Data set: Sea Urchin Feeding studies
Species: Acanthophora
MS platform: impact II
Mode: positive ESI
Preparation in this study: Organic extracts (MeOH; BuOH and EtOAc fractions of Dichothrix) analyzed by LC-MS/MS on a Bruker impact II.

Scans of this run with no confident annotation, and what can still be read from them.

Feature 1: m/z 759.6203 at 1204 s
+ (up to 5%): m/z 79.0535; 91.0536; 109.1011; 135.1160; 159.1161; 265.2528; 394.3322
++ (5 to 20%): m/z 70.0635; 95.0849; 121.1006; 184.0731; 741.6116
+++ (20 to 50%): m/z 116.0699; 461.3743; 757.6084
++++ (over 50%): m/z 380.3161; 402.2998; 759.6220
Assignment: Possibly a dimer of the ion at 380.3161. Low-mass fragments fit 121.1006 C9H13+, 116.0699 C5H10NO2+, 95.0849 C7H11+. Formula candidates: C46H83N2O6+ (95% of fragment height). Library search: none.

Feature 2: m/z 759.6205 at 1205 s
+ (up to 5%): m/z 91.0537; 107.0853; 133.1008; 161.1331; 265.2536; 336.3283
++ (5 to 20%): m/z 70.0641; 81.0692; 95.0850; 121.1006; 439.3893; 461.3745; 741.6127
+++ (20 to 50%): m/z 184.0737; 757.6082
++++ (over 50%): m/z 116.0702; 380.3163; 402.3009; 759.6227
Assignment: Possibly a dimer of the ion at 380.3163. Formula candidates: C46H83N2O6+ (85% of fragment height). Top candidate: [M+H]+ of C46H82N2O6. Assuming C46H83N2O6+: fragments: 741.6127 C46H81N2O5+, 461.3745 C28H49N2O3+, 439.3893 C26H51N2O3+, 402.3009 C25H40NO3+, 380.3163 C23H42NO3+, 121.1006 C9H13+, 116.0702 C5H10NO2+, 95.0850 C7H11+, 91.0537 C7H7+, 81.0692 C6H9+, 70.0641 C4H8N+. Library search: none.

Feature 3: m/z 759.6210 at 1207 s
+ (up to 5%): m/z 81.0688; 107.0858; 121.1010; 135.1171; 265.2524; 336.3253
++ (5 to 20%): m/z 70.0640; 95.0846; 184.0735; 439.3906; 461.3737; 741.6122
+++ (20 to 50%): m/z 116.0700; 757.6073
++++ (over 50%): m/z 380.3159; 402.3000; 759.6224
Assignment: Possibly a dimer of the ion at 380.3159. Formula candidates: C46H83N2O6+ (93% of fragment height). Top candidate: [M+H]+ of C46H82N2O6. Assuming C46H83N2O6+: assigned ions: 741.6122 C46H81N2O5+, 461.3737 C28H49N2O3+, 402.3000 C25H40NO3+, 380.3159 C23H42NO3+, 336.3253 C22H42NO+, 265.2524 C18H33O+, 121.1010 C9H13+, 116.0700 C5H10NO2+, 95.0846 C7H11+, 70.0640 C4H8N+. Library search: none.

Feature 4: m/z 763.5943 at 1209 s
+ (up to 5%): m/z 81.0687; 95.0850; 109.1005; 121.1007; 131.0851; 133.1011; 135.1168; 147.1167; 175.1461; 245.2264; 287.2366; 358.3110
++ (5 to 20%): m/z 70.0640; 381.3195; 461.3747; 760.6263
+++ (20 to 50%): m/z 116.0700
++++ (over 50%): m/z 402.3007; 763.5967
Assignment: Low-mass fragments fit 116.0700 C5H10NO2+, 95.0850 C7H11+. No formula scored well. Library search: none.

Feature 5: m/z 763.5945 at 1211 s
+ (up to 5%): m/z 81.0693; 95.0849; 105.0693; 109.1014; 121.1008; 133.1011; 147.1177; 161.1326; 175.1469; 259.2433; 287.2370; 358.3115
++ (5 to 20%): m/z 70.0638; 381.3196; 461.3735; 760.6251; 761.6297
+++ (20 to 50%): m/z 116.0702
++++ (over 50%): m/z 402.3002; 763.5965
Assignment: Low-mass fragments fit 116.0702 C5H10NO2+, 95.0849 C7H11+. No formula scored well. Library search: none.

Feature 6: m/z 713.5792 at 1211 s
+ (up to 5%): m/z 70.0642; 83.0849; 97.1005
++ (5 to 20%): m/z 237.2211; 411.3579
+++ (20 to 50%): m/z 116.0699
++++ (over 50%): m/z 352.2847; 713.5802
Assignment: Low-mass fragments fit 116.0699 C5H10NO2+, 70.0642 C4H8N+. No formula scored well. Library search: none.

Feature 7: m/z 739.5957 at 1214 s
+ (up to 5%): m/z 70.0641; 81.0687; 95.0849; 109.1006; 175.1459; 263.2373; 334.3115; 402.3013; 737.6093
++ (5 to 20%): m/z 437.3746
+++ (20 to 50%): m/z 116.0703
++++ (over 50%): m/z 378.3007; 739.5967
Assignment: Low-mass fragments fit 116.0703 C5H10NO2+, 70.0641 C4H8N+. Formula candidates: C39H84N2O8P+ (87% of fragment height). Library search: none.

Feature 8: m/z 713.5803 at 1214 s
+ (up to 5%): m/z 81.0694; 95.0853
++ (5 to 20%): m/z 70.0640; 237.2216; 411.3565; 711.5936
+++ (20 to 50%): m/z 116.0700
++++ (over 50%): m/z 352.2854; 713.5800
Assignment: Low-mass fragments fit 116.0700 C5H10NO2+. Formula candidates: C44H77N2O5+ (83% of fragment height). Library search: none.

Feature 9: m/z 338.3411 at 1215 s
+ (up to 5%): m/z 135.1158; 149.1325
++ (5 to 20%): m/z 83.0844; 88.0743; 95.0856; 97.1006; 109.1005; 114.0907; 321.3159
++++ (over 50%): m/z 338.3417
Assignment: A weak lead: FA 22:1 amide, C22H43NO, [M+H]+.
Annotated peaks: m/z 338.3417 precursor | m/z 321.3159 C22H41O+ (NH3 lost) | m/z 149.1325 C11H17+ (C11H27NO lost) | m/z 135.1158 C10H15+ | m/z 114.0907 C6H12NO+ | m/z 109.1005 C8H13+ | m/z 97.1006 C7H13+ | m/z 95.0856 C7H11+ | m/z 83.0844 C6H11+

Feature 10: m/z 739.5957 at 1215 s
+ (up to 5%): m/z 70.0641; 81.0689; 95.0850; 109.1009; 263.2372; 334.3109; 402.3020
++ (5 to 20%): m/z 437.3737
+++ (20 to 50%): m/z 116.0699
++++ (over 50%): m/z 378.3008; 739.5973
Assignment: Low-mass fragments fit 116.0699 C5H10NO2+, 70.0641 C4H8N+. Formula candidates: C39H84N2O8P+ (94% of fragment height); C46H79N2O5+ (94% of fragment height). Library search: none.

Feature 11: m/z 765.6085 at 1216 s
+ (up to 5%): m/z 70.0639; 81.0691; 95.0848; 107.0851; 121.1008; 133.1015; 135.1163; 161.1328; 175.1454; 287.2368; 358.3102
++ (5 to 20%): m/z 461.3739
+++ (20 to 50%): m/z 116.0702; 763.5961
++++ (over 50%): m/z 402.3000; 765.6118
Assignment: Low-mass fragments fit 116.0702 C5H10NO2+, 95.0848 C7H11+. No formula scored well. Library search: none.

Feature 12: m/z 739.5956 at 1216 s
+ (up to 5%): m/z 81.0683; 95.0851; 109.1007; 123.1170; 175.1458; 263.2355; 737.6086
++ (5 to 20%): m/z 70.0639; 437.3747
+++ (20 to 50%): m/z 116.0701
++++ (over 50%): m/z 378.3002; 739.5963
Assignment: Low-mass fragments fit 116.0701 C5H10NO2+, 95.0851 C7H11+. Formula candidates: C39H84N2O8P+ (78% of fragment height); C46H79N2O5+ (78% of fragment height). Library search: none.

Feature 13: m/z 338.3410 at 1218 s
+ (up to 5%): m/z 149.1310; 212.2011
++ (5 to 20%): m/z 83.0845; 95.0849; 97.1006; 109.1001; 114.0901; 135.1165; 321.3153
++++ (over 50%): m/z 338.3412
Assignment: A weak lead: FA 22:1 amide, C22H43NO, [M+H]+.
Annotated peaks: m/z 338.3412 precursor | m/z 321.3153 C22H41O+ (NH3 lost) | m/z 212.2011 C13H26NO+ (C9H18 lost) | m/z 135.1165 C10H15+ | m/z 114.0901 C6H12NO+ | m/z 109.1001 C8H13+ | m/z 97.1006 C7H13+ | m/z 95.0849 C7H11+ | m/z 83.0845 C6H11+

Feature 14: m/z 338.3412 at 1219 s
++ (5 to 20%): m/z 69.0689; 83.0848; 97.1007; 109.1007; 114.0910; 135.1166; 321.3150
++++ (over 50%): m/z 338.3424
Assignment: Ion C22H44NO+, likely [M+H]+ of C22H43NO; structure open.
Annotated peaks: m/z 338.3424 precursor | m/z 321.3150 C22H41O+ (NH3 lost) | m/z 135.1166 C10H15+ | m/z 114.0910 C6H12NO+ | m/z 109.1007 C8H13+ | m/z 97.1007 C7H13+ | m/z 83.0848 C6H11+ | m/z 69.0689 C5H9+

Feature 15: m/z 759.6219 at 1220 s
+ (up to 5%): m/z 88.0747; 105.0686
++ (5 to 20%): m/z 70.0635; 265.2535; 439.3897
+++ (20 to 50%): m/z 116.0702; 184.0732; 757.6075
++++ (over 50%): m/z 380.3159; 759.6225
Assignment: Possibly a dimer of the ion at 380.3159. Low-mass fragments fit 116.0702 C5H10NO2+. Formula candidates: C46H83N2O6+ (82% of fragment height). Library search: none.

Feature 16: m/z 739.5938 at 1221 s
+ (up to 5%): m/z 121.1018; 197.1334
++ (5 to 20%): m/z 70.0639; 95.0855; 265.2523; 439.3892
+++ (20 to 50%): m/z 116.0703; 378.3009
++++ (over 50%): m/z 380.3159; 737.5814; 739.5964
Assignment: Low-mass fragments fit 116.0703 C5H10NO2+, 95.0855 C7H11+. No formula scored well. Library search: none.

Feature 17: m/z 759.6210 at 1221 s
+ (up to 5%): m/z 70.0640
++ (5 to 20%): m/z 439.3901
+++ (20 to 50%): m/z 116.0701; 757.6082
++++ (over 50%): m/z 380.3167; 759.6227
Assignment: Possibly a dimer of the ion at 380.3167. Low-mass fragments fit 116.0701 C5H10NO2+. Formula candidates: C46H83N2O6+ (92% of fragment height). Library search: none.

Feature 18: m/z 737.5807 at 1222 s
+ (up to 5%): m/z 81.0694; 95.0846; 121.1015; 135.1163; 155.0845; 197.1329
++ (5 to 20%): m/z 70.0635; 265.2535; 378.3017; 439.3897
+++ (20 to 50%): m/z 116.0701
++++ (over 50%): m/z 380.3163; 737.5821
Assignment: Low-mass fragments fit 116.0701 C5H10NO2+. Formula candidates: C39H82N2O8P+ (87% of fragment height). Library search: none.

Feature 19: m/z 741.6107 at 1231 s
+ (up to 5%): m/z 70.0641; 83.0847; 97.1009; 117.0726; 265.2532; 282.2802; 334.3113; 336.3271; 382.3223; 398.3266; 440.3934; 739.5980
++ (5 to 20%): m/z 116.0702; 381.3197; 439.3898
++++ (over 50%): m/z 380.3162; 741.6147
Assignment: Low-mass fragments fit 116.0702 C5H10NO2+, 70.0641 C4H8N+. No formula scored well. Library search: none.

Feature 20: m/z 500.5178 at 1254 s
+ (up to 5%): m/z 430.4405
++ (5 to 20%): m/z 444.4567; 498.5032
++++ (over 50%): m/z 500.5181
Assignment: Best ion formula, uncertain: C35H66N+.
Annotated peaks: m/z 500.5181 precursor | m/z 444.4567 C31H58N+ (C4H8 lost) | m/z 430.4405 C30H56N+ (C5H10 lost)

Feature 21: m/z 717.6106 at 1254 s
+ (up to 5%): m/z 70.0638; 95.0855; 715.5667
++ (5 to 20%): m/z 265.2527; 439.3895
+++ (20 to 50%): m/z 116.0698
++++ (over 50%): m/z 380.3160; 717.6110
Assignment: Low-mass fragments fit 116.0698 C5H10NO2+. Formula candidates: C44H81N2O5+ (83% of fragment height). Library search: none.

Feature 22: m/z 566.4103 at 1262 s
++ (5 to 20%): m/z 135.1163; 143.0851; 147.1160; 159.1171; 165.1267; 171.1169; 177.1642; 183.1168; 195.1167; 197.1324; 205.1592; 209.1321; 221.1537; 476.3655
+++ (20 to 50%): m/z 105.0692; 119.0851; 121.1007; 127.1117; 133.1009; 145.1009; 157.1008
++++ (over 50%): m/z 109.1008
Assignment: Low-mass fragments fit 171.1169 C13H15+, 159.1171 C12H15+, 157.1008 C12H13+, 147.1160 C11H15+, 145.1009 C11H13+, 143.0851 C11H11+, 135.1163 C10H15+, 133.1009 C10H13+, 127.1117 C8H15O+, 121.1007 C9H13+, 119.0851 C9H11+, 109.1008 C8H13+, 105.0692 C8H9+. Formula candidates: C38H52N3O+ (92% of fragment height). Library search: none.
